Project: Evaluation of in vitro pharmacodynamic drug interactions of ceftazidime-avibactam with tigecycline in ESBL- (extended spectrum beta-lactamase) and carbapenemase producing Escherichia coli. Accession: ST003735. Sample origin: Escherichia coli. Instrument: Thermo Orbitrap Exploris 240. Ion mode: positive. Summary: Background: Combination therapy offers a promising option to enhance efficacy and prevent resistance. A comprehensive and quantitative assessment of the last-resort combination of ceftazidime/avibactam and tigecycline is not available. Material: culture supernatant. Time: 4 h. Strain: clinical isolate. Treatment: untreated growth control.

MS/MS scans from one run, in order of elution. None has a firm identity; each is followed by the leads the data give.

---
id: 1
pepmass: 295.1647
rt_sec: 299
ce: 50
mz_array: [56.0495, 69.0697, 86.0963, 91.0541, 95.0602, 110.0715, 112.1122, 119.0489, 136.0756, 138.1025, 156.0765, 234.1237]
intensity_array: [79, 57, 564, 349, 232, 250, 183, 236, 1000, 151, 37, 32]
assignment: ["C3H6N+", "C5H9+", "C5H12N+", "C7H7+", "C5H7N2+", null, "C7H14N+", "C8H7O+", "C8H10NO+", null, null, null]
Call: [M+H]+ of C15H22N2O4; a weak lead is H-Tyr-Ile-OH, CCC(C)C(NC(=O)C(N)Cc1ccc(O)cc1)C(=O)O or something close to it. (p = 0.62).
Chance of each structure for C15H22N2O4 [M+H]+: 0.25 H-Tyr-Ile-OH, CCC(C)C(NC(=O)C(N)Cc1ccc(O)cc1)C(=O)O; 0.07 H-Tyr-Leu-OH, CC(C)CC(NC(=O)C(N)Cc1ccc(O)cc1)C(=O)O; 0.68 not listed

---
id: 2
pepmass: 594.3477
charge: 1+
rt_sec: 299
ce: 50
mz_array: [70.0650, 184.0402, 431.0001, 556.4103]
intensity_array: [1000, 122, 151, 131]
assignment: ["C4H8N+", null, null, null]
Call: Best ion formula, uncertain: C29H48N5O8+. A better scan would help confirm this. (p = 0.77)

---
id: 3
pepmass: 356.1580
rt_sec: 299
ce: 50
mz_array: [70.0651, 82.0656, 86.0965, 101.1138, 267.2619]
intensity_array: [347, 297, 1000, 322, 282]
assignment: ["C4H8N+", "C5H8N+", "C5H12N+", null, null]
Call: [M+Na]+ of C17H23N3O4; a weak lead is Pro-Phe-Ala, CC(NC(=O)C(Cc1ccccc1)NC(=O)C1CCCN1)C(=O)O or something close to it. This ion alone may not settle the call. (p = 0.63)

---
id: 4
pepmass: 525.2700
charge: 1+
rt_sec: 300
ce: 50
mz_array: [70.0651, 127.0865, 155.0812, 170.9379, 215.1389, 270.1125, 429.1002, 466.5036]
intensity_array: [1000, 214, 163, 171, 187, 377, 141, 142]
assignment: ["C4H8N+", "C6H11N2O+", "C7H11N2O2+", null, "C10H19N2O3+", "C16H16NO3+", null, null]
Call: Best ion formula, uncertain: C28H37N4O6+. (p = 0.73)

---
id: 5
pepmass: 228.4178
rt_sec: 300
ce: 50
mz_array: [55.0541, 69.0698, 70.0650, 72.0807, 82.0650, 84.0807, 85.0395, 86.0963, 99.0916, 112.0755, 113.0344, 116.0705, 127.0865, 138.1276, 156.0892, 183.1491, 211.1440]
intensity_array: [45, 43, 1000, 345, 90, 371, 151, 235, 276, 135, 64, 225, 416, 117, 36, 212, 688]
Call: No formula scored well. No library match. The spectrum may be mixed.

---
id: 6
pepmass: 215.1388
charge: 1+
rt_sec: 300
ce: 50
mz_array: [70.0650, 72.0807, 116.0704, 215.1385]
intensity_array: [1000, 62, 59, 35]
assignment: ["C4H8N+", "C4H10N+", "C5H10NO2+ (C5H9NO lost)", "C10H19N2O3+ precursor"]
Call: [M+H]+ of C10H18N2O3; probably H-Pro-Val-OH, CC(C)C(NC(=O)C1CCCN1)C(=O)O or a near isomer. (p = 0.78).
Chance of each structure for C10H18N2O3 [M+H]+: 0.78 H-Pro-Val-OH, CC(C)C(NC(=O)C1CCCN1)C(=O)O; 0.22 not listed

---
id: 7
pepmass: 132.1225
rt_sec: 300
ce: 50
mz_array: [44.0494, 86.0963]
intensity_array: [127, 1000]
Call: No formula scored well. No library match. The spectrum may be mixed.

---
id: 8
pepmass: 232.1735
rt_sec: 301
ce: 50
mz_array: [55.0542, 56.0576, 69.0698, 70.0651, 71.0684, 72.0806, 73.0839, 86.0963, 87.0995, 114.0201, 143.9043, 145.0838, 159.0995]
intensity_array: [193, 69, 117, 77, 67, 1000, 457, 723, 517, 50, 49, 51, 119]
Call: [M+H]+ of C11H22N2O3; a weak lead is ValylIsoleucine, CCC(C)C(NC(=O)C(N)C(C)C)C(=O)O or something close to it. The selected precursor is its M+1 isotope peak. (p = 0.51)

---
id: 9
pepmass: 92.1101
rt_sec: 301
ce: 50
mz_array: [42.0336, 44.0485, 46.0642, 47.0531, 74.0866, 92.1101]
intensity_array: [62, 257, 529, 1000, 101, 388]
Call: Mass differences fit C2H7N to 47.0531. No formula scored well. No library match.

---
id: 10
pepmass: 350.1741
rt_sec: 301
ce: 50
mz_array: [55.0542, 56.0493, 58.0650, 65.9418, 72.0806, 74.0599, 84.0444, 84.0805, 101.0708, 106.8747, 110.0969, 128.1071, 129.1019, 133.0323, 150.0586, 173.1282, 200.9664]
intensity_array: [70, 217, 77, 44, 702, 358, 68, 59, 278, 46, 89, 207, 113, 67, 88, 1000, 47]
assignment: ["C4H7+", "C3H6N+", "C3H8N+", null, "C4H10N+", "C3H8NO+", "C4H6NO+", "C5H10N+", "C4H9N2O+", null, "C7H12N+", "C7H14NO+", "C6H13N2O+", "C5H9O2S+", "C5H12NO2S+", "C8H17N2O2+", null]
Call: [M+H]+ of C14H27N3O5S; a weak lead is Thr-Val-Met, CSCCC(NC(=O)C(NC(=O)C(N)C(C)O)C(C)C)C(=O)O or something close to it. (p = 0.68).
Chance of each structure for C14H27N3O5S [M+H]+: 0.68 Thr-Val-Met, CSCCC(NC(=O)C(NC(=O)C(N)C(C)O)C(C)C)C(=O)O; 0.05 Val-Thr-Met, CSCCC(NC(=O)C(NC(=O)C(N)C(C)C)C(C)O)C(=O)O; 0.27 not listed

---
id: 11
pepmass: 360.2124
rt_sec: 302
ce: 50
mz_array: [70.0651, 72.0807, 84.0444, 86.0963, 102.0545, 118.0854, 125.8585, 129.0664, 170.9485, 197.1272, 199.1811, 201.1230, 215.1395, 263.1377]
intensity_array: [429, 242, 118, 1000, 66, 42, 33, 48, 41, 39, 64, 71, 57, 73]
assignment: ["C4H8N+", "C4H10N+", "C4H6NO+", "C5H12N+", "C4H8NO2+", "C5H12NO2+", null, "C5H9N2O2+", null, null, "C11H23N2O+", "C9H17N2O3+", "C10H19N2O3+", null]
Call: C16H30N3O6+; most likely C16H29N3O6 as [M+H]+. No structure assigned. (p = 0.89)

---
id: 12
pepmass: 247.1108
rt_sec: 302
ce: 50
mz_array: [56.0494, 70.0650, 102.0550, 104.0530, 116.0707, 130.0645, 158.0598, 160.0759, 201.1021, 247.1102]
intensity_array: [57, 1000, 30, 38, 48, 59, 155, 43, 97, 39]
assignment: ["C3H6N+", "C4H8N+", null, null, "C5H10NO2+", "C9H8N+", null, "C10H10NO+ (H9NO2S lost)", null, "C10H19N2O3S+ precursor"]
Call: [M+H]+ of C10H18N2O3S; probably Methionylproline, CSCCC(N)C(=O)N1CCCC1C(=O)O or a near isomer. (p = 0.72).
Chance of each structure for C10H18N2O3S [M+H]+: 0.72 Methionylproline, CSCCC(N)C(=O)N1CCCC1C(=O)O; 0.04 Prolyl-Methionine, CSCCC(NC(=O)C1CCCN1)C(=O)O; 0.24 not listed

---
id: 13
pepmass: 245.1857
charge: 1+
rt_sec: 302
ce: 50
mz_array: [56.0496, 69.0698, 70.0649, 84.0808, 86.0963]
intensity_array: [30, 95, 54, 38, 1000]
assignment: [null, "C5H9+", "C4H8N+", null, "C5H12N+"]
Call: [M+H]+ of C12H24N2O3; a weak lead is H-Leu-Ile-OH, CCC(C)C(NC(=O)C(N)CC(C)C)C(=O)O or something close to it. (p = 0.57)

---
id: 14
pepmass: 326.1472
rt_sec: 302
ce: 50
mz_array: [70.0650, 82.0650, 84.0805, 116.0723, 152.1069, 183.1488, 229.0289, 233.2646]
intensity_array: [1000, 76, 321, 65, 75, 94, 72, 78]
assignment: ["C4H8N+", "C5H8N+", "C5H10N+", null, "C9H14NO+", "C10H19N2O+", null, null]
Call: C13H25KN3O4+; most likely C13H25N3O4 as [M+K]+. No structure assigned. This ion alone may not settle the call. (p = 0.85)

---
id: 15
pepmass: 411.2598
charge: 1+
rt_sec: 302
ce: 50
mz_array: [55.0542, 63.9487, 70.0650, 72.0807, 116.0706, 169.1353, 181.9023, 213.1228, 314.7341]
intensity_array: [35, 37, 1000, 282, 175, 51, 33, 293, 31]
assignment: [null, null, "C4H8N+", "C4H10N+", "C5H10NO2+", null, null, "C10H17N2O3+", null]
Call: [M+H]+ of C20H34N4O5; a weak lead is CC(C)C(N)C(=O)NC(C(=O)N1CCCC1C(=O)N1CCCC1C(=O)O)C(C)C or something close to it. (p = 0.53).
Chance of each structure for C20H34N4O5 [M+H]+: 0.49 CC(C)C(N)C(=O)NC(C(=O)N1CCCC1C(=O)N1CCCC1C(=O)O)C(C)C; 0.51 not listed

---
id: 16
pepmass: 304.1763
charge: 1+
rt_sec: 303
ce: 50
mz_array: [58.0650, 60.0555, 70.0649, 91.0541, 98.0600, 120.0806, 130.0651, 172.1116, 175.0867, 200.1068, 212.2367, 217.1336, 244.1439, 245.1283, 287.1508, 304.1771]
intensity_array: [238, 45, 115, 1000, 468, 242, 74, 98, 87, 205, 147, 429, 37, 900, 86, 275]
assignment: ["C3H8N+", null, "C4H8N+", "C7H7+", "C5H8NO+", "C8H10N+", "C9H8N+", "C12H14N+", "C10H11N2O+", "C13H14NO+", null, "C13H17N2O+ (C2H5N3O lost)", null, "C14H17N2O2+ (CH5N3 lost)", "C15H19N4O2+ (NH3 lost)", "C15H22N5O2+ precursor"]
Call: [M+H]+ of C15H21N5O2; probably N=C(N)NCCCC1NC(=O)C(Cc2ccccc2)NC1=O or a near isomer. Class: Carboxylic acids and derivatives. (p = 0.77).
Chance of each structure for C15H21N5O2 [M+H]+: 0.77 N=C(N)NCCCC1NC(=O)C(Cc2ccccc2)NC1=O; 0.23 not listed

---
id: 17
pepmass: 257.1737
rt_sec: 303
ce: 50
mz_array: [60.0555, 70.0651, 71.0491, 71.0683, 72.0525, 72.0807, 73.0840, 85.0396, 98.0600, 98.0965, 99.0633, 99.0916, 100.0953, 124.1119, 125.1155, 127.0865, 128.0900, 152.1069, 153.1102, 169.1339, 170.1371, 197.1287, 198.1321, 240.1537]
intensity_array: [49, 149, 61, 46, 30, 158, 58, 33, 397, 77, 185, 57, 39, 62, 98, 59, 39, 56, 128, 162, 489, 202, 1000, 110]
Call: Low-mass fragments fit 124.1119 C8H14N+, 99.0916 C5H11N2+, 98.0965 C6H12N+, 72.0807 C4H10N+, 71.0491 C4H7O+, 70.0651 C4H8N+. No formula scored well. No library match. The spectrum may be mixed.

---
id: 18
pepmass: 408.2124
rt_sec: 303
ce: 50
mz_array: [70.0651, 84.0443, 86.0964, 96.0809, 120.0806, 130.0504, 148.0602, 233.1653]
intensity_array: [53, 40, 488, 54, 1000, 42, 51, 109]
assignment: ["C4H8N+", "C4H6NO+", "C5H12N+", "C6H10N+", "C8H10N+", "C5H8NO3+", "C5H10NO4+", "C14H21N2O+"]
Call: C20H30N3O6+; most likely C20H29N3O6 as [M+H]+. No structure assigned. (p = 0.97).
Chance of each structure for C20H29N3O6 [M+H]+: 0.28 Leu-Phe-Glu, CC(C)CC(N)C(=O)NC(Cc1ccccc1)C(=O)NC(CCC(=O)O)C(=O)O; 0.17 Ile-Phe-Glu, CCC(C)C(N)C(=O)NC(Cc1ccccc1)C(=O)NC(CCC(=O)O)C(=O)O; 0.55 not listed

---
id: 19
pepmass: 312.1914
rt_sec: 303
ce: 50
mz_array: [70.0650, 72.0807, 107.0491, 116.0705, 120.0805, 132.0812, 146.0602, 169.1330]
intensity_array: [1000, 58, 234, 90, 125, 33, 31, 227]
assignment: ["C4H8N+", "C4H10N+", "C7H7O+", "C5H10NO2+", "C8H10N+", null, null, "C9H17N2O+"]
Call: [M+H]+ of C15H25N3O4; a weak lead is Pro-Val-Pro, CC(C)C(NC(=O)C1CCCN1)C(=O)N1CCCC1C(=O)O or something close to it. (p = 0.62).
Chance of each structure for C15H25N3O4 [M+H]+: 0.62 Pro-Val-Pro, CC(C)C(NC(=O)C1CCCN1)C(=O)N1CCCC1C(=O)O; 0.06 Val-pro-pro, CC(C)C(N)C(=O)N1CCCC1C(=O)N1CCCC1C(=O)O; 0.32 not listed
